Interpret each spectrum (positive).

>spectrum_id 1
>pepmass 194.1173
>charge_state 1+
Mz 58.066; int 0.17; id C3H8N+
Mz 81.070; int 0.03; id C6H9+
Mz 95.086; int 0.06; id C7H11+
Mz 107.049; int 0.03; id C7H7O+
Mz 109.101; int 0.03; id C8H13+
Mz 133.959; int 0.02
Mz 135.044; int 0.50; id C8H7O2+
Mz 136.047; int 0.02
Mz 140.993; int 0.02
Mz 194.117; int 1.00; id C11H16NO2+ (precursor)
Tentatively (4-carboxyphenyl)methyl-trimethylazanium, C[N+](C)(C)Cc1ccc(C(=O)O)cc1 (C11H16NO2, [M]+). (p = 0.56). Eluted at 6.4 min.
Possible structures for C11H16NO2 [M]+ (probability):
(4-carboxyphenyl)methyl-trimethylazanium, C[N+](C)(C)Cc1ccc(C(=O)O)cc1 (0.56)
(3-carboxyphenyl)methyl-trimethylazanium, C[N+](C)(C)Cc1cccc(C(=O)O)c1 (0.06)
other (0.38)

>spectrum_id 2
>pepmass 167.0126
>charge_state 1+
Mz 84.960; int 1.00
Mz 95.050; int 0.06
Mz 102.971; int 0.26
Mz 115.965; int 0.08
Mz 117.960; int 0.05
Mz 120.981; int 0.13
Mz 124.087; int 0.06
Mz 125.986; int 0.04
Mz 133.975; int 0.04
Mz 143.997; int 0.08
Likely inorganic or metal-containing ion. (p = 0.80). Eluted at 6.3 min.

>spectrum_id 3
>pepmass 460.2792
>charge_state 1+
Mz 120.966; int 0.07
Mz 145.998; int 0.08; id C2H6NNaO3P+
Mz 176.992; int 0.40; id C3H7NaO5P+
Mz 195.003; int 0.05; id C3H9NaO6P+
Mz 261.128; int 0.02
Mz 337.271; int 0.03
Mz 399.224; int 0.10
Mz 417.237; int 1.00; id C19H39NaO6P+
Mz 418.241; int 0.10
Mz 460.279; int 0.16; id C21H44NNaO6P+ (precursor)
A weak lead: LPE O-16:1, C21H44NO6P, [M+Na]+. (p = 0.54). Eluted at 6.4 min.

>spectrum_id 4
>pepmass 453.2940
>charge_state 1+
Mz 52.053; int 0.06
Mz 63.033; int 0.06
Mz 128.032; int 0.14; id C3H7NNaO3+
Mz 149.093; int 0.07
Mz 246.065; int 0.06
Mz 310.333; int 0.06
Mz 322.311; int 0.07; id C21H40NO+
Mz 366.263; int 0.17; id C19H37NNaO4+
Mz 435.283; int 0.07; id C22H40N2NaO5+
Mz 453.293; int 1.00; id C22H42N2NaO6+ (precursor)
Tentative composition C22H42N2NaO6+. This scan alone may not settle the call. (p = 0.69). Eluted at 6.3 min.

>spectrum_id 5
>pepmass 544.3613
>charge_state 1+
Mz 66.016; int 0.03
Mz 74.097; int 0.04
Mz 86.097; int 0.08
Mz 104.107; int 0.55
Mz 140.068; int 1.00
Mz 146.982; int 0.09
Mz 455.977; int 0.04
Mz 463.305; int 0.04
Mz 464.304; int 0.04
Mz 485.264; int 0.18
By mass alone: 104.107 C5H14NO+, 86.097 C5H12N+. Eluted at 6.4 min.

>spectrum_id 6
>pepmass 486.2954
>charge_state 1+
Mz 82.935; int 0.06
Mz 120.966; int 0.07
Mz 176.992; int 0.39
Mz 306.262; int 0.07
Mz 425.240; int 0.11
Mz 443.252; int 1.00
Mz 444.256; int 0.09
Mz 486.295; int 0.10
Ion formula C23H46NNaO6P+; adduct and structure open. Eluted at 6.5 min.

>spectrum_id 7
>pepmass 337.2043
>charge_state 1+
Mz 56.966; int 0.06
Mz 72.051; int 0.05
Mz 90.886; int 0.06
Mz 93.070; int 0.07; id C7H9+
Mz 312.137; int 0.08
Mz 319.194; int 0.51; id C19H28ClN2+
Mz 337.204; int 1.00; id C19H30ClN2O+ (precursor)
Tentative composition C19H30ClN2O+. (p = 0.59). Eluted at 6.5 min.
Possible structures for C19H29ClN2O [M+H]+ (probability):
CN1CCN(CC(c2cccc(Cl)c2)C2(O)CCCCC2)CC1 (0.42)
other (0.58)

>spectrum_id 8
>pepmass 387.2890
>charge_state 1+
Mz 81.070; int 0.33; id C6H9+
Mz 105.070; int 0.48; id C8H9+
Mz 115.076; int 0.32; id C6H11O2+
Mz 133.101; int 0.42; id C10H13+
Mz 147.117; int 0.30; id C11H15+
Mz 159.117; int 1.00; id C12H15+
Mz 161.132; int 0.38; id C12H17+
Mz 337.252; int 0.41; id C24H33O+
Mz 369.278; int 0.88
Mz 387.290; int 0.58; id C25H39O3+ (precursor)
Likely COC(=O)CCC(C)C1CCC2C3C(O)C(O)C4CC(O)CCC4(C)C3CCC12C or a close isomer (C25H42O5, [M+H-2H2O]+). Likely class: Steroids and steroid derivatives. (p = 0.83). Eluted at 6.2 min.
Possible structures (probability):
COC(=O)CCC(C)C1CCC2C3C(O)C(O)C4CC(O)CCC4(C)C3CCC12C as [M+H-2H2O]+ (0.11)
COC(=O)CCC(C)C1CCC2C3C(O)CC4(O)CC(O)CCC4(C)C3CCC12C as [M+H-2H2O]+ (0.08)
COC(=O)CCC(C)C1CCC2C3CC(=O)C4CC(O)CCC4(C)C3CCC12C as [M+H-H2O]+ (0.04)
other (0.77)

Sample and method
Organism: Rattus norvegicus
Acquired on: Q Exactive
Material: feces
Latitude and longitude as deposited: 42.06 N, 87.67 W
Sleep: ad libitum
Strain: Sprague Dawley
Extract: methanol-water methanol-water (1:1)
Treatment: control diet
Time: time point 3
Method: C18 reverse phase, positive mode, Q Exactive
Dataset: ONR Primary - Stool and Plasma
